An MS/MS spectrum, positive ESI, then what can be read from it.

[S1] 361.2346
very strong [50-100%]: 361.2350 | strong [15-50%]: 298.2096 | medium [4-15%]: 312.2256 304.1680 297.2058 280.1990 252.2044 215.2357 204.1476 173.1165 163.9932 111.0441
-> Ion formula C20H34NaO4+; adduct and structure open. Another ion of the same compound would help confirm this. Observed at 1373 s.

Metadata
Listed for the study as a whole: Synechococcus, environmental samples
Mass spectrometer: Q Exactive HF
Preparation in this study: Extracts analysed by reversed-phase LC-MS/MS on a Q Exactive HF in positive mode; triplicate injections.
Method: positive mode LC-MS/MS, Q Exactive HF
Title: DOM Interlab-LCMS 2021 - Lab24
